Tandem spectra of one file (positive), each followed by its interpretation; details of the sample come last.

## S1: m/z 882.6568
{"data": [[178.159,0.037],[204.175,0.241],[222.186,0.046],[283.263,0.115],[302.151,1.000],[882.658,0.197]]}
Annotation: Ion formula probably C44H93NNaO14+. This ion alone may not settle the call. It comes off at 6.2 min.

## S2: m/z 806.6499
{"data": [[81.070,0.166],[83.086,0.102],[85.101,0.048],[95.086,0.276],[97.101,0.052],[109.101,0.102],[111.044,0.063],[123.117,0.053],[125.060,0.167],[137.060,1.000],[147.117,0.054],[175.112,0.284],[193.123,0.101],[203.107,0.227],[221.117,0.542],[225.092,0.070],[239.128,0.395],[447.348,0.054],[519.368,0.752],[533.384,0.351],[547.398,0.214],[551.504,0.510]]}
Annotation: C48H88NO8+; most likely C48H84O8 as [M+NH4]+. No structure assigned. Class: Glycerolipids. It comes off at 6.2 min.

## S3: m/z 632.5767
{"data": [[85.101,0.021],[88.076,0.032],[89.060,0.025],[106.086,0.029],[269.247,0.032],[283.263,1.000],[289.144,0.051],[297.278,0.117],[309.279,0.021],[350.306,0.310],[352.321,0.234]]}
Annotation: C37H78NO6+; most likely C37H74O6 as [M+NH4]+. No structure assigned. A better scan would help confirm this. It comes off at 6.2 min.
Chance of each structure for C37H74O6 [M+NH4]+: 0.10 CCCCCCCCCCCCCCCCCCCCCCCCCCCCC(=O)OCCOCCOCCOCCO (in silico); 0.06 CCCCCCCCCCCCCCCC(=O)OCCOCCOCCOCCOCCCCCCCCCCCCC; 0.84 something else

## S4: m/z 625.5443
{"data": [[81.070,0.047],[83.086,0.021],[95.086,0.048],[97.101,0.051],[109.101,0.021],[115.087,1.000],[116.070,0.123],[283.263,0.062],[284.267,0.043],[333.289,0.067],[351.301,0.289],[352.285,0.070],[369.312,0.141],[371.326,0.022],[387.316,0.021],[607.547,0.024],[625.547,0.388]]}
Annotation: Tentatively CCCCCCCCCCCCCCCC(=O)OC(CCCCCCCCCCCCC)CC(=O)NC(CCCN)C(=O)O or a related isomer (C37H72N2O5, [M+H]+). Class: Carboxylic acids and derivatives. It comes off at 6.1 min.
Chance of each structure for C37H72N2O5 [M+H]+: 0.42 CCCCCCCCCCCCCCCC(=O)OC(CCCCCCCCCCCCC)CC(=O)NC(CCCN)C(=O)O; 0.04 CCCCCCCCCCCCCCCC(=O)OC(CCCCCCCC)CCCCCCC(=O)NC(CCCN)C(=O)O; 0.54 something else

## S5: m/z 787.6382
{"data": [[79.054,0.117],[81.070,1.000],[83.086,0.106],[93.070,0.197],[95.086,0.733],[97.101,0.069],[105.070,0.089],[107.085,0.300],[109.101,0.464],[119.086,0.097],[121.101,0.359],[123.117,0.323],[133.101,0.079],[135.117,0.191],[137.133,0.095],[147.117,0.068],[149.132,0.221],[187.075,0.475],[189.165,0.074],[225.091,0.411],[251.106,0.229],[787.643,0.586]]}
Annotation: C56H83O2+; most likely C56H82O2 as [M+H]+. No structure assigned. Class: Prenol lipids. It comes off at 6.3 min.
Chance of each structure for C56H82O2 [M+H]+: 0.16 beta-dihydromenaquinone-9, CC(C)=CCCC(C)=CCCC(C)=CCCC(C)=CCCC(C)=CCCC(C)=CCCC(C)=CCCC(C)CCCC(C)=CCC1=C(C)C(=O)c2ccccc2C1=O; 0.84 something else

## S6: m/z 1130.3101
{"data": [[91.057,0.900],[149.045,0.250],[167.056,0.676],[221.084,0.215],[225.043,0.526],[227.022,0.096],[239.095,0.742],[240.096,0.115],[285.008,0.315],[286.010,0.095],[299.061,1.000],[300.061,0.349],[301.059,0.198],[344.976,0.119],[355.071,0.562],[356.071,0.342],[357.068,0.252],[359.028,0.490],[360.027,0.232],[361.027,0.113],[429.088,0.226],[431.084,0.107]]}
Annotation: Likely siloxane background ion. It comes off at 6.4 min.

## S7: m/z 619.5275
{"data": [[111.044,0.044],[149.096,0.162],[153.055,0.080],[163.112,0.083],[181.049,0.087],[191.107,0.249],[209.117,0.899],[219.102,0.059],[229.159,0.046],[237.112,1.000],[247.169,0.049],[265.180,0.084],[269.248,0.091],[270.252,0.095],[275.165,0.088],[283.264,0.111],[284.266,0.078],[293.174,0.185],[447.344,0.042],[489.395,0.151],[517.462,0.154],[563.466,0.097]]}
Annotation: Candidate ion formulas, none certain: C39H71O5+ 0.40; C34H71N2O7+ 0.15. It comes off at 6.3 min.

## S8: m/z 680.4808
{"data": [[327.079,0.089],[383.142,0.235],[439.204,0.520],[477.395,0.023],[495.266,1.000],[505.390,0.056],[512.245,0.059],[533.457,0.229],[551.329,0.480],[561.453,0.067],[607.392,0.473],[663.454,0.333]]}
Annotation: Mass differences fit NH3 to 663.454. [M+NH4]+ of C42H63O4P, probably Tris(2,4-di-tert-butylphenyl)phosphate, CC(C)(C)c1ccc(OP(=O)(Oc2ccc(C(C)(C)C)cc2C(C)(C)C)Oc2ccc(C(C)(C)C)cc2C(C)(C)C)c(C(C)(C)C)c1. Class: Organic phosphoric acids and derivatives. It comes off at 6.2 min.
Chance of each structure for C42H63O4P [M+NH4]+: 0.82 Tris(2,4-di-tert-butylphenyl)phosphate, CC(C)(C)c1ccc(OP(=O)(Oc2ccc(C(C)(C)C)cc2C(C)(C)C)Oc2ccc(C(C)(C)C)cc2C(C)(C)C)c(C(C)(C)C)c1; 0.18 something else

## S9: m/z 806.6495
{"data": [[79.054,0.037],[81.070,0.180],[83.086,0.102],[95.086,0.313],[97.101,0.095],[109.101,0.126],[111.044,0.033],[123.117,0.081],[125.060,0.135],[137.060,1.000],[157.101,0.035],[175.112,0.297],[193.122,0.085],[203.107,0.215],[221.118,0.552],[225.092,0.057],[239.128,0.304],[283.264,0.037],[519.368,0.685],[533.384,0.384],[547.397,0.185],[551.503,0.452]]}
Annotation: C48H88NO8+; most likely C48H84O8 as [M+NH4]+. No structure assigned. Class: Glycerolipids. It comes off at 6.3 min.

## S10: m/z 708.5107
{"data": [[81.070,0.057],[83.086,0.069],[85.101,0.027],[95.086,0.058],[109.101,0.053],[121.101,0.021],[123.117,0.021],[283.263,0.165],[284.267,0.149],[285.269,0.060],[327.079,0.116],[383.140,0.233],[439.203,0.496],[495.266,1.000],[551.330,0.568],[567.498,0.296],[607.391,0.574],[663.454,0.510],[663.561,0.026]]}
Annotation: Mass differences fit C2H7N to 663.454. Fragments with one fitting formula: 83.086 C6H11+. It comes off at 6.2 min.

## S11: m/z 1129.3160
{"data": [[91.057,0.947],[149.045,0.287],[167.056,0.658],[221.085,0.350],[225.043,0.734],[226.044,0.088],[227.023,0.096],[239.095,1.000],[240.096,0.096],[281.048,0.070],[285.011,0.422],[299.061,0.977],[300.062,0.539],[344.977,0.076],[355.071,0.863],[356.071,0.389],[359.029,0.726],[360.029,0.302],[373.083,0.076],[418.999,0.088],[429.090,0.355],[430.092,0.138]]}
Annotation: Likely siloxane background ion. It comes off at 6.3 min.

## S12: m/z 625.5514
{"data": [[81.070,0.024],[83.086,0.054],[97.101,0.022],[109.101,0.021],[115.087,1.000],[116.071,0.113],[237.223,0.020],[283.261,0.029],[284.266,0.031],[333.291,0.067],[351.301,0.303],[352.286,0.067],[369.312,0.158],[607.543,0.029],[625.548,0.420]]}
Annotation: Tentatively CCCCCCCCCCCCCCCC(=O)OC(CCCCCCCCCCCCC)CC(=O)NC(CCCN)C(=O)O or a related isomer (C37H72N2O5, [M+H]+). Class: Carboxylic acids and derivatives. It comes off at 6.4 min.
Chance of each structure for C37H72N2O5 [M+H]+: 0.42 CCCCCCCCCCCCCCCC(=O)OC(CCCCCCCCCCCCC)CC(=O)NC(CCCN)C(=O)O; 0.04 CCCCCCCCCCCCCCCC(=O)OC(CCCCCCCC)CCCCCCC(=O)NC(CCCN)C(=O)O; 0.54 something else

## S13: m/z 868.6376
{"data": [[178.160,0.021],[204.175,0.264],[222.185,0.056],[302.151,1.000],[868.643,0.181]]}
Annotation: Ion formula probably C43H91NNaO14+. This ion alone may not settle the call. It comes off at 6.3 min.

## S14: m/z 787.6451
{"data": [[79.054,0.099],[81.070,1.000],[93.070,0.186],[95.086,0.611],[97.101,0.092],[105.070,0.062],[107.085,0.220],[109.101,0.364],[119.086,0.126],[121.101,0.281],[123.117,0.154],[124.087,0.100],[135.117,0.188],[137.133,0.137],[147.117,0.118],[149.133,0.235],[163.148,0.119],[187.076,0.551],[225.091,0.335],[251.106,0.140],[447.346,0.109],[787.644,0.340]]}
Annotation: C56H83O2+; most likely C56H82O2 as [M+H]+. No structure assigned. Class: Prenol lipids. It comes off at 6.2 min.
Chance of each structure for C56H82O2 [M+H]+: 0.16 beta-dihydromenaquinone-9, CC(C)=CCCC(C)=CCCC(C)=CCCC(C)=CCCC(C)=CCCC(C)=CCCC(C)=CCCC(C)CCCC(C)=CCC1=C(C)C(=O)c2ccccc2C1=O; 0.84 something else

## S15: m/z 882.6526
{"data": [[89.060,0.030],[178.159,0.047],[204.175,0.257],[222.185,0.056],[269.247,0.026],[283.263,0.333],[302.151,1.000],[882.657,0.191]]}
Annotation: Ion formula probably C44H93NNaO14+. This ion alone may not settle the call. It comes off at 6.3 min.

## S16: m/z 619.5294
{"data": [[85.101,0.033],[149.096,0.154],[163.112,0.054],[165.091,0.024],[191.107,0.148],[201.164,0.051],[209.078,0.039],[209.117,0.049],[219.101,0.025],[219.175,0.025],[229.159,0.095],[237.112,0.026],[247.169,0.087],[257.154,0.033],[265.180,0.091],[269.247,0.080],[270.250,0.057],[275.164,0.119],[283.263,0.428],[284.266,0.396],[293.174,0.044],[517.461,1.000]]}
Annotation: Ion formula probably C39H71O5+. This ion alone may not settle the call. It comes off at 6.5 min.

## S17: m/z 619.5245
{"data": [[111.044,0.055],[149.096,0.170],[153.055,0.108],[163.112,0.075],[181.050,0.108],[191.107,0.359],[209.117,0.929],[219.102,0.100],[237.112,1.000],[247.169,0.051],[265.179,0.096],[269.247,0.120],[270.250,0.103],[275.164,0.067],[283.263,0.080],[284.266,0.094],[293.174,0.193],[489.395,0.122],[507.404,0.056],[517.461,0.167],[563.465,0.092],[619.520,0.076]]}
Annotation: Candidate ion formulas, none certain: C34H71N2O7+ 0.13. It comes off at 6.3 min.

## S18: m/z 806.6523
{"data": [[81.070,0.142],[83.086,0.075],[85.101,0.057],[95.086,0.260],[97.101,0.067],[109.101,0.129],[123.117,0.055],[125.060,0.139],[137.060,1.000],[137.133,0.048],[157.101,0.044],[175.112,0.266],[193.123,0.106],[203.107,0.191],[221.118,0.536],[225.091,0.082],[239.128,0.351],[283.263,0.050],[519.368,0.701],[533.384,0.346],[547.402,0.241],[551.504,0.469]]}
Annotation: C48H88NO8+; most likely C48H84O8 as [M+NH4]+. No structure assigned. Class: Glycerolipids. It comes off at 6.2 min.

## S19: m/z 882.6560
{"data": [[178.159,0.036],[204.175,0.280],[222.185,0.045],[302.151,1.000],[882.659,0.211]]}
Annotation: Ion formula probably C44H93NNaO14+. This ion alone may not settle the call. It comes off at 6.1 min.

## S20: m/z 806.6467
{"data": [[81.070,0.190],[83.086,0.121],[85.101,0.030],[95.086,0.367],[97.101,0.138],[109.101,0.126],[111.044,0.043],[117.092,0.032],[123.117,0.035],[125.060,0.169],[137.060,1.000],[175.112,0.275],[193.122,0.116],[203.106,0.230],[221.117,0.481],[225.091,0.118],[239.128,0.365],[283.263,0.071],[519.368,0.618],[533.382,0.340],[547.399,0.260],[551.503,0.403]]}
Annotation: C48H88NO8+; most likely C48H84O8 as [M+NH4]+. No structure assigned. Class: Glycerolipids. It comes off at 6.3 min.

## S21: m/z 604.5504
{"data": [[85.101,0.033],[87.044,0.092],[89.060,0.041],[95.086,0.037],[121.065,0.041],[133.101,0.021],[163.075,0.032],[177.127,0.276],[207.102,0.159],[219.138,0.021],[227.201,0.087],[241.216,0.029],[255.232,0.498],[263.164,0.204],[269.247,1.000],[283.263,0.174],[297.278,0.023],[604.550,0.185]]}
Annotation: Fragments with one fitting formula: 87.044 C4H7O2+. Candidate ion formulas, none certain: C35H74NO6+ 0.48. It comes off at 6.5 min.

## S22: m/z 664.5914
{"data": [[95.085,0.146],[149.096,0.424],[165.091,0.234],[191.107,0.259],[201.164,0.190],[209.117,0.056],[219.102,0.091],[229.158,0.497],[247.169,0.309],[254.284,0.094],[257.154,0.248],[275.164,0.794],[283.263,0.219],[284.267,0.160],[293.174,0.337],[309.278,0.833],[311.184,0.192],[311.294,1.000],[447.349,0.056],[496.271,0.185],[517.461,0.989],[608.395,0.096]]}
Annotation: C41H78NO5+; most likely C41H74O5 as [M+NH4]+. No structure assigned. A better scan would help confirm this. It comes off at 6.5 min.

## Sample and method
Acquired on: Q-Exactive
Study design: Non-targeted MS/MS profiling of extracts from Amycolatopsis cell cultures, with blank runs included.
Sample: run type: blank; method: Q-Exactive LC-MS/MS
Project: Amycolatopsis Extracts
Repository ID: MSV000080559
